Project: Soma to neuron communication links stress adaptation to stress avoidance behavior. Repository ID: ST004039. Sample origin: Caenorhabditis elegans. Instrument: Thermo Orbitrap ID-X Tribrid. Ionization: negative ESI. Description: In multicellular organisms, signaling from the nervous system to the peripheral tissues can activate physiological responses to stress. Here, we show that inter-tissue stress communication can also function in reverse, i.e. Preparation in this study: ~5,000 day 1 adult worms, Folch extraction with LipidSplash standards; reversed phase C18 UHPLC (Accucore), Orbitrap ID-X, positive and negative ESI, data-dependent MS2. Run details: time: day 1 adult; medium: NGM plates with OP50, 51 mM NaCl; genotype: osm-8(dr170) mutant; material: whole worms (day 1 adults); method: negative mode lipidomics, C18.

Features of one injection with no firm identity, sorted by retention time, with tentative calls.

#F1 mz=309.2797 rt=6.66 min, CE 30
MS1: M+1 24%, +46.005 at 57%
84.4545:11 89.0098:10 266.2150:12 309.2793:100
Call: Tentative composition C20H37O2-. A better scan would help confirm this.

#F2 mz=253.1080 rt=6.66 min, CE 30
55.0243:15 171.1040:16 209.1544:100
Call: Tentative composition C13H17O5-. This ion alone may not settle the call. The spectrum may be mixed.

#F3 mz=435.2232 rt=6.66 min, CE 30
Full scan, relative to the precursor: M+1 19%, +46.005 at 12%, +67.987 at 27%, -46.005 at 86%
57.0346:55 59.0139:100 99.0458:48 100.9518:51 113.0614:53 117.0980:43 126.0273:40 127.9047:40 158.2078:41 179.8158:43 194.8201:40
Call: Tentative composition C20H35O10-. A better scan would help confirm this. Much of the strong signal is not assigned to this ion.

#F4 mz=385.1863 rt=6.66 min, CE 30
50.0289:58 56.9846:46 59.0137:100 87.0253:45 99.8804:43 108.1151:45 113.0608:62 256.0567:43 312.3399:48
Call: The ion is C19H29O8-. A better scan would help confirm this. The spectrum may be mixed.

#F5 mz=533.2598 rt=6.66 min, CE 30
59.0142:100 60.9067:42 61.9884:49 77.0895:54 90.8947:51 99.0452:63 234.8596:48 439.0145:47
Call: Tentative composition C25H41O12-. This ion alone may not settle the call. Much of the strong signal is not assigned to this ion. The spectrum may be mixed.

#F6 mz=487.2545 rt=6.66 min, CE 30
59.0140:100[C2H3O2-] 73.0298:32[C3H5O2-] 109.9048:35 112.9854:46 146.1494:32
Call: The ion is C24H39O10-. A better scan would help confirm this. The spectrum may be mixed.

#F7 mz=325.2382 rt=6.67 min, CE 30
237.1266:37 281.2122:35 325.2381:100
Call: The ion is C19H33O4-. A better scan would help confirm this. The spectrum may be mixed.

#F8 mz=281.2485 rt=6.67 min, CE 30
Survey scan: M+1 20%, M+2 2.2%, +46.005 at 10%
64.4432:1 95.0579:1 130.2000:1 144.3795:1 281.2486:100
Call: The ion is C18H33O2-. A better scan would help confirm this.

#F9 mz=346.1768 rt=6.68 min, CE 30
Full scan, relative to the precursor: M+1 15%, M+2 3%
59.0138:19[C2H3O2-] 81.0177:3 346.1767:100[precursor]
Call: The ion is C18H24N3O4-. A better scan would help confirm this.

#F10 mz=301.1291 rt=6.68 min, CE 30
59.0139:100[C2H3O2-] 87.0090:33[C3H3O3-] 226.8879:16 276.1464:17
Call: Tentative composition C14H21O7-. The spectrum may be mixed.

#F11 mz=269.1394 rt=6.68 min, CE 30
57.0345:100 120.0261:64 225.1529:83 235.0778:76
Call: Tentative composition C14H21O5-. A better scan would help confirm this. The spectrum may be mixed.

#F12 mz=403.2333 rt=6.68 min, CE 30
59.0137:100[C2H3O2-] 60.8811:17 65.7986:22 112.4819:18 113.0608:29[C6H9O2-] 159.8096:21
Call: The ion is C20H35O8-. The spectrum may be mixed.

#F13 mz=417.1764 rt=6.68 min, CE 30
51.3586:9 59.0138:100[C2H3O2-] 78.1472:11 87.5849:11 112.4330:9 135.3151:10 214.1808:10
Call: The ion is C19H29O10-. A better scan would help confirm this. The spectrum may be mixed.

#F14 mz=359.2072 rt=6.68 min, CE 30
50.1600:12 55.4436:13 57.0347:13[C3H5O-] 59.0138:100[C2H3O2-] 87.0088:18[C3H3O3-] 98.6211:12 101.4223:12 107.5841:14 142.6688:13 176.2938:15
Call: The ion is C18H31O7-. The spectrum may be mixed.

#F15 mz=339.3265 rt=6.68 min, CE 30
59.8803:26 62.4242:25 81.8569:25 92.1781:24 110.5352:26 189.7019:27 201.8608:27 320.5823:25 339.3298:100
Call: Tentative composition C22H43O2-. A better scan would help confirm this. The spectrum may be mixed.

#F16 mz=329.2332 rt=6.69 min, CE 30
53.9319:20 59.0138:100[C2H3O2-] 87.0089:44[C3H3O3-] 136.8658:21 143.0719:40[C7H11O3-]
Call: Tentative composition C18H33O5-. The spectrum may be mixed.
